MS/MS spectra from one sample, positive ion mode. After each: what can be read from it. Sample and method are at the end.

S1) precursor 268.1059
++++, >50%: 136.062 [C5H6N5+]. ++, 5-20%: 110.070 [C5H8N3+] 121.040 [C6H5N2O+] 122.070 [C6H8N3+] 132.098 137.063 138.056 [C7H8NO2+] 147.053 147.984 153.035 157.102 175.101 176.079 177.077 [C8H9N4O+ loss of C2H5NO3] 178.095 189.060 [C5H9N4O4+ loss of C5H5N] 189.162 190.992 193.010 193.104 207.078 209.147 209.962 210.993 211.140 213.169 221.108 226.035 227.039 237.137 239.161 249.138 252.089 255.010 262.044 268.106 [precursor].
Identity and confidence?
Ion C10H14N5O4+, likely [M+H]+ of C10H13N5O4; structure open. A better scan would help confirm this. (p = 0.81). RT = 26 s.
Ranked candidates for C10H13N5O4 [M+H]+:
  Adenosine, Nc1ncnc2c1ncn2C1OC(CO)C(O)C1O (23%)
  something else (77%)

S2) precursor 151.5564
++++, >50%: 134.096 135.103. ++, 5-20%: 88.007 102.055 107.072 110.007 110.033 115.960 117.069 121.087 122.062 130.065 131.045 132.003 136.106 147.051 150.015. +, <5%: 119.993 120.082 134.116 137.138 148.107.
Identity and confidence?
Not annotated. RT = 42 s

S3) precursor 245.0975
++++, >50%: 181.096 [C9H13N2O2+ loss of CH4OS]. +++, 20-50%: 125.071 [C6H9N2O+]. ++, 5-20%: 117.057 127.050 [C5H7N2O2+] 153.065 [C7H9N2O2+ loss of C3H8OS] 166.084 [C9H12NO2+ loss of CH5NOS] 182.099 227.087 235.076 245.095 [precursor]. +, <5%: 98.058 [C5H8NO+] 109.037 120.077 126.075 128.052 129.035 129.053 130.968 134.942 136.008 136.040 153.104 163.081 169.094 176.941 183.009 183.101 198.137 203.069 205.005 210.143 223.142 230.068 238.958 243.173.
What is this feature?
Ion C10H17N2O3S+, likely [M+H]+ of C10H16N2O3S; structure open. A better scan would help confirm this. (p = 0.78). RT = 41 s.
Ranked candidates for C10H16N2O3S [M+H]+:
  Cyclo(L-Pro-OMet), C[S+]([O-])CCC1NC(=O)C2CCCN2C1=O (15%)
  something else (85%)

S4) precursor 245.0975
++++, >50%: 197.091 [C9H13N2O3+ loss of CH4S]. +++, 20-50%: 141.066 [C6H9N2O2+]. ++, 5-20%: 97.995 98.060 [C5H8NO+] 121.086 [C5H13O3+] 131.000 151.052 [C4H11N2O2S+ loss of C6H6O] 154.076 169.094 170.063 [C8H12NOS+ loss of C2H5NO2] 171.126 179.081 [C9H11N2O2+ loss of CH6OS] 180.983 185.045 185.099 198.097 198.142 198.997 200.024 201.044 223.032 226.223 226.969 228.962 241.045 243.101. +, <5%: 123.058 [C3H11N2OS+] 197.924 208.953 222.011 242.115.
Annotation?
Ion C10H17N2O3S+, likely [M+H]+ of C10H16N2O3S; structure open. A better scan would help confirm this. (p = 0.83). RT = 76 s.
Ranked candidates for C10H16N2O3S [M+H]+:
  CSCCC1NC(=O)C2CC(O)CN2C1=O (48%)
  something else (52%)

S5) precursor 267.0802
++++, >50%: 267.076. +++, 20-50%: 203.079 [C9H12N2NaO2+ loss of CH4OS]. ++, 5-20%: 166.084 176.055. +, <5%: 100.077 [C5H10NO+] 101.005 107.951 118.999 120.080 [C8H10N+] 125.042 [C7H9S+] 130.999 137.075 [C4H13N2OS+] 139.086 [C7H11N2O+] 146.998 [C5H4N2NaS+] 151.038 151.082 169.110 176.997 [C7H6NaO2S+ loss of C3H10N2O] 181.058 [C6H10N2NaO3+ loss of C4H6S] 181.094 [C7H14N2NaO2+ loss of C3H2OS] 188.063 204.077 214.027 217.896 221.036 [C8H10N2NaO2S+ loss of C2H6O] 223.094 225.135 226.071 235.100 237.057 242.001 244.077 249.220 257.930 265.075 265.106.
Identity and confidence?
Ion formula probably C10H16N2NaO3S+. A better scan would help confirm this. (p = 0.64). RT = 39 s.
Ranked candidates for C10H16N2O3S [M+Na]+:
  Cyclo(L-Pro-OMet), C[S+]([O-])CCC1NC(=O)C2CCCN2C1=O (22%)
  something else (78%)

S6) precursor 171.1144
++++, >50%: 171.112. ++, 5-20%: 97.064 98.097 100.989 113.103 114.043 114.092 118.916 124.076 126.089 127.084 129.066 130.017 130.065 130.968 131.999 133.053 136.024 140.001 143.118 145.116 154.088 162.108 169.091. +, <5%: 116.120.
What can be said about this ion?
Ion formula probably C8H15N2O2+. RT = 70 s

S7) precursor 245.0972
++++, >50%: 181.096 [C9H13N2O2+ loss of CH4OS]. +++, 20-50%: 127.051 [C5H7N2O2+]. ++, 5-20%: 100.995 110.025 [C5H4NO2+] 110.984 111.024 114.056 [C5H8NO2+] 117.053 [C5H9O3+] 120.080 [C8H10N+] 125.069 [C6H9N2O+] 128.052 130.072 153.104 153.992 154.105 157.984 160.006 [C5H6NO3S+ loss of C5H11N] 167.107 [C10H15O2+ loss of H2N2OS] 171.134 176.994 189.137 198.135 198.967 201.140 206.001 207.139 216.919 221.949 222.073 222.976 227.082 [C10H15N2O2S+ loss of H2O] 228.077 233.057 235.085 243.100 245.095 [precursor].
Annotation?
Ion C10H17N2O3S+, likely [M+H]+ of C10H16N2O3S; structure open. A better scan would help confirm this. (p = 0.82). RT = 43 s.
Ranked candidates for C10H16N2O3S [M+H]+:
  Cyclo(L-Pro-OMet), C[S+]([O-])CCC1NC(=O)C2CCCN2C1=O (17%)
  CS(=O)CCN1CC(=O)N2CCCC2C1=O (3%)
  something else (80%)

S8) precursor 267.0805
++++, >50%: 203.079 [C9H12N2NaO2+ loss of CH4OS]. ++, 5-20%: 117.055 [C5H9O3+] 123.082 136.075 [C8H10NO+] 139.035 [C5H8NaO3+] 149.030 176.053 [C10H10NS+ loss of H6NNaO3] 176.085 177.004 204.080 221.091 [C9H14N2NaO3+ loss of CH2S] 234.149 236.069 243.080 265.079. +, <5%: 110.078 126.092 [C7H12NO+] 147.036 151.998 162.057 [C6H12NO2S+] 166.087 169.100 174.060 [C7H12NO2S+ loss of C3H4NNaO] 175.159 181.087 [C10H13O3+ loss of H3N2NaS] 188.074 [C8H14NO2S+ loss of C2H2NNaO] 189.038 194.137 199.062 204.040 210.091 241.039 252.053 254.931 255.061 256.076.
Annotation?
Ion formula probably C10H16N2NaO3S+. A better scan would help confirm this. (p = 0.63). RT = 40 s.
Ranked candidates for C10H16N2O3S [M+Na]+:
  Cyclo(L-Pro-OMet), C[S+]([O-])CCC1NC(=O)C2CCCN2C1=O (22%)
  something else (78%)

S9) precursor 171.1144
++++, >50%: 171.112 [precursor]. +++, 20-50%: 126.091 [C7H12NO+ loss of CH3NO]. ++, 5-20%: 98.095 [C6H12N+ loss of C2H3NO2] 114.091 [C6H12NO+ loss of C2H3NO] 141.104 [C7H13N2O+ loss of CH2O] 143.117 [C7H15N2O+ loss of CO] 169.098. +, <5%: 91.054 [C7H7+ loss of CH8N2O2] 96.088 97.063 [C6H9O+ loss of C2H6N2O] 99.060 100.059 110.976 112.991 113.108 [C6H13N2+ loss of C2H2O2] 113.960 114.039 115.048 [C4H7N2O2+ loss of C4H8] 125.075 127.090 127.999 130.022 131.995 132.012 133.055 133.074 142.107 144.119 146.997 149.017 150.012 151.086 153.099 154.051 154.083 160.062.
Annotation?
Ion C8H15N2O2+, likely [M+H]+ of C8H14N2O2; structure open. (p = 0.87). RT = 79 s.
Ranked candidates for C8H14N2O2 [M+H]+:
  Levetiracetam, CCC(C(N)=O)N1CCCC1=O (34%)
  2-methyl-5-propan-2-yl-2,5-dihydropyrazine-3,6-diol, CC1N=C(O)C(C(C)C)N=C1O (13%)
  something else (53%)

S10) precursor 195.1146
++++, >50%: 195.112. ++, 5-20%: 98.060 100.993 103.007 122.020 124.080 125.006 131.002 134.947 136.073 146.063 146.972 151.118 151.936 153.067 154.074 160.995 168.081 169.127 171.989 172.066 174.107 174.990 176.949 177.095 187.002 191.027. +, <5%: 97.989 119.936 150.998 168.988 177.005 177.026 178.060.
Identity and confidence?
Ion formula probably C10H15N2O2+. A better scan would help confirm this. RT = 61 s

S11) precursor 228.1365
++++, >50%: 211.108 [C10H15N2O3+ loss of NH3]. +++, 20-50%: 141.100 [C7H13N2O+ loss of C3H5NO2]. ++, 5-20%: 113.107 [C6H13N2+] 142.005 145.932 163.939 169.097 [C8H13N2O2+ loss of C2H5NO] 186.952 208.074 212.111 228.135 [precursor]. +, <5%: 96.082 [C6H10N+] 97.091 98.963 100.933 113.036 [C4H5N2O2+] 114.041 117.963 124.073 128.949 132.932 142.974 143.894 155.110 161.962 162.970 166.958 166.999 168.957 183.112 183.994 185.121 196.005 199.076 211.913 213.117.
Annotation?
Ion C10H18N3O3+, likely [M+H]+ of C10H17N3O3; structure open. Class: Carboxylic acids and derivatives. A better scan would help confirm this. (p = 0.89). RT = 52 s.
Ranked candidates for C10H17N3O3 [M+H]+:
  CC(C)CC1NC(=O)C(CC(N)=O)NC1=O (18%)
  Cordycedipeptide A, CCC(C)C1NC(=O)C(CC(N)=O)NC1=O (7%)
  something else (75%)

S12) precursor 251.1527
++++, >50%: 251.150 [precursor]. +++, 20-50%: 110.071 [C5H8N3+]. ++, 5-20%: 93.043 [C5H5N2+] 166.060 [C7H8N3O2+ loss of C5H11N] 178.134 [C10H16N3+ loss of C2H3NO2] 223.156 [C11H19N4O+ loss of CO]. +, <5%: 94.042 96.060 96.920 111.077 119.058 121.039 [C6H5N2O+] 126.092 [C7H12NO+] 137.047 138.068 138.091 [C8H12NO+] 141.100 [C7H13N2O+] 149.109 153.067 [C7H9N2O2+ loss of C5H10N2] 166.097 [C8H12N3O+ loss of C4H7NO] 167.065 169.117 171.111 [C8H15N2O2+ loss of C4H4N2] 179.138 190.129 194.003 204.006 206.128 [C11H16N3O+ loss of CH3NO] 206.999 212.951 224.158 226.146 234.123 [C12H16N3O2+ loss of NH3] 234.966 235.130 249.130.
What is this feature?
Ion formula probably C12H19N4O2+. Class: Carboxylic acids and derivatives. (p = 0.60). RT = 32 s

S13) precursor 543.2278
++++, >50%: 283.105. ++, 5-20%: 107.049 [C7H7O+] 165.091 [C10H13O2+] 197.127 212.014 226.787 227.227 246.992 261.126 262.127 264.918 268.947 284.107 285.086 317.084 354.044 375.922 383.036 404.138 [C26H18N3O2+] 440.918 454.982 465.996 482.080 485.897 491.167 517.231. +, <5%: 296.835.
What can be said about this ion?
The ion is C28H32N4NaO6+. A better scan would help confirm this. (p = 0.94). RT = 108 s

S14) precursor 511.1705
++++, >50%: 267.077. +++, 20-50%: 203.079 268.075. ++, 5-20%: 176.050 198.215 212.003 230.032 230.963 252.057 252.092 261.007 261.107 262.882 265.972 268.099 269.094 270.071 286.089 295.185 299.058 301.068 323.964 344.039 345.957 354.999 [C11H12N2NaO6S2+] 362.054 366.029 372.078 401.945 431.189 442.973 445.078 465.940 468.871 474.385 500.883.
Identity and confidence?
Ion formula probably C20H32N4NaO6S2+. A better scan would help confirm this. (p = 0.83). RT = 43 s

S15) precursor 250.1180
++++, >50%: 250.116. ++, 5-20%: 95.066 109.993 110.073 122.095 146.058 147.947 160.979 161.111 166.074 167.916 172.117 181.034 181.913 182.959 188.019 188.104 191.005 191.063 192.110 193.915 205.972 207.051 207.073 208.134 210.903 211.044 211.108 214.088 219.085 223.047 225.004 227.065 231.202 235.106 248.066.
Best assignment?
Ion formula probably C10H17N3NaO3+. This ion alone may not settle the call. RT = 51 s

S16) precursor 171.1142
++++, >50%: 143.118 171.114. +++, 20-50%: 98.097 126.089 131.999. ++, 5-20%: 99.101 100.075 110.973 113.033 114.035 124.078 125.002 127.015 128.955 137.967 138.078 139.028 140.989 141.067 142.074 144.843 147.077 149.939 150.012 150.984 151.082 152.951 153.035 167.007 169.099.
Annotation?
Ion formula probably C8H15N2O2+. RT = 63 s

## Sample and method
Source given for the study: mixed oral bacterial isolates
Mass spectrometer: maXis
Preparation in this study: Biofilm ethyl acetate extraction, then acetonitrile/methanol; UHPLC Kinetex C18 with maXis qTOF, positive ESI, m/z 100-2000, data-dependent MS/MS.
This injection: material: biofilm extract; medium: SHI medium with sucrose
Data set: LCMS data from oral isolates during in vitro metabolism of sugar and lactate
Tags: oral bacteria
